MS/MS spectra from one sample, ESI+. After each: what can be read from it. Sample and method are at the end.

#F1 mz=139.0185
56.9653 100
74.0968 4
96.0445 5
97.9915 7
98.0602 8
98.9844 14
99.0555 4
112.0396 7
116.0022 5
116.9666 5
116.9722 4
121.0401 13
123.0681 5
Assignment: Reads as inorganic or metal-containing ion. A better scan would help confirm this. Estimated probability 0.75. Observed at 2.8 min.

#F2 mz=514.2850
70.0655 14 C4H8N+
86.0966 21 C5H12N+
126.0224 100 C2H8NO3S+
133.1018 13 C10H13+
145.1017 9 C11H13+
199.1491 11 C15H19+
208.0645 19 C7H14NO4S+
209.1332 11 C16H17+
211.1487 14 C16H19+
225.1641 14 C17H21+
227.1432 11 C16H19O+
229.1591 13 C16H21O+
243.1746 16 C17H23O+
317.2269 10 C24H29+
335.2375 44 C24H31O+
337.2528 9 C24H33O+
353.2480 46 C24H33O2+
354.2520 13
460.2529 11 C26H38NO4S+
462.2685 13
478.2628 34 C26H40NO5S+
479.2662 10
Assignment: [M+H]+ of C26H43NO7S; best candidate, uncertain: 7-oxo-taurodeoxycholate, CC(CCC(=O)NCCS(=O)(=O)O)C1CCC2C3C(=O)CC4CC(O)CCC4(C)C3CC(O)C12C. Estimated probability 0.62. Observed at 2.8 min.
Ranked candidates for C26H43NO7S [M+H]+: 7-oxo-taurodeoxycholate, CC(CCC(=O)NCCS(=O)(=O)O)C1CCC2C3C(=O)CC4CC(O)CCC4(C)C3CC(O)C12C, p=0.62; not listed, p=0.38

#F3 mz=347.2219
81.0701 22 C6H9+
95.0857 25 C7H11+
105.0702 24 C8H9+
107.0858 17 C8H11+
131.0861 17 C10H11+
145.1016 19 C11H13+
147.1174 18 C11H15+
159.1171 28 C12H15+
162.0917 19
223.1081 100
225.1641 19 C17H21+
243.1747 19 C17H23O+
257.1289 18
265.1591 16 C19H21O+
283.1697 37 C19H23O2+
289.1803 34 C18H25O3+
299.1392 18
311.1645 18
311.2010 36 C21H27O2+
317.1499 18
329.1756 17
329.2115 50 C21H29O3+
Assignment: Ion C21H31O4+, likely [M+H]+ of C21H30O4; structure open. Estimated probability 0.85. Observed at 2.9 min.
Ranked candidates for C21H30O4 [M+H]+: CC12CCC(O)CC1=CCC1C2CCC2(C)C3C4COC12OC3CO4, p=0.15; CC1OC(=O)C23CCC4C(CC=C5CC(O)CCC54C)C2(O)CCC13, p=0.07; CC12CCC(O)CC1=CCC1C2CCC2(C)C1CC1OC12C(=O)CO, p=0.06; CC12OCC34C(O)CC5C(CC=C6CC(O)CCC65C)C3(CCC14)O2, p=0.03; not listed, p=0.69

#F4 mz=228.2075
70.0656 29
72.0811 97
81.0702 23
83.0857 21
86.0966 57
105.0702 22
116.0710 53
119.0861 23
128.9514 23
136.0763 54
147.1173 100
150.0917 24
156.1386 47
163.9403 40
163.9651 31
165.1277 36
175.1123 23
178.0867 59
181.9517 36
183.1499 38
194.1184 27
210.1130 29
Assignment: Tentative composition C12H26N3O+. The call may need more than this one scan. Much of the strong signal is not assigned to this ion. Observed at 2.9 min.

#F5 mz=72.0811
55.0548 70 C4H7+
56.0582 3
57.0579 23
72.0812 100 C4H10N+ (precursor)
Assignment: Tentative composition C4H10N+. Estimated probability 0.87. Observed at 2.9 min.

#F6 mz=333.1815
124.0762 5 C7H10NO+
150.0917 8 C9H12NO+
152.0710 4 C8H10NO2+
164.1074 17 C10H14NO+
180.1025 34 C10H14NO2+
181.1061 4
194.0821 19 C10H12NO3+
209.1054 100 C11H15NO3+•
210.1135 75 C11H16NO3+
211.1170 7
251.1797 5
269.1906 6
287.2012 5
301.1551 17 C17H21N2O3+
315.1961 6
333.1816 25 C18H25N2O4+ (precursor)
Assignment: Tentative composition C18H25N2O4+. Estimated probability 0.52. Observed at 2.9 min.

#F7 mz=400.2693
70.0655 33
86.0966 34
95.0858 32 C7H11+
107.0857 30 C8H11+
126.0223 24
145.1018 32 C11H13+
159.1170 38 C12H15+
173.1331 28 C13H17+
231.1386 23
259.1335 35
283.1698 36 C19H23O2+
301.1805 41 C19H25O3+
301.2165 29 C20H29O2+
303.1966 23 C19H27O3+
311.2009 62 C21H27O2+
319.1911 28 C19H27O4+
329.1756 28
329.2115 100 C21H29O3+
330.2145 22
347.1868 52
347.2216 58 C21H31O4+
400.2701 40 C21H38NO6+ (precursor)
Assignment: Tentative composition C21H38NO6+. Estimated probability 0.88. Observed at 2.9 min.

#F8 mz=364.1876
70.0655 27 C4H8N+
110.0604 30 C6H8NO+
148.0762 76 C9H10NO+
166.0867 100 C9H12NO2+
193.1345 25 C11H17N2O+
194.0821 51 C10H12NO3+
207.1131 19 C11H15N2O2+
221.1286 23 C12H17N2O2+
249.1643 23
267.1747 33 C17H21N3+•
273.1605 33 C16H21N2O2+
283.1697 34 C17H21N3O+•
292.2025 18 C16H26N3O2+
295.1697 23
301.1553 28 C17H21N2O3+
301.1804 23 C17H23N3O2+•
313.1805 44
319.1660 31 C17H23N2O4+
329.1753 23 C18H23N3O3+•
331.1914 20
336.1924 50 C17H26N3O4+
347.1861 28 C18H25N3O4+•
Assignment: Tentative composition C18H26N3O5+. The call may need more than this one scan. Estimated probability 0.66. Observed at 2.9 min.
Ranked candidates for C18H25N3O5 [M+H]+: Libenzapril, NCCCCC(NC1CCc2ccccc2N(CC(=O)O)C1=O)C(=O)O, p=0.12; not listed, p=0.88

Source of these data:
Sample origin: Mus musculus
MS platform: Q-Exactive
Preparation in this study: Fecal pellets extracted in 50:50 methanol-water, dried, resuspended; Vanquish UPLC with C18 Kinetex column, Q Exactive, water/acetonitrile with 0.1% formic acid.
Material: feces
Study: assorted dataset
Accession: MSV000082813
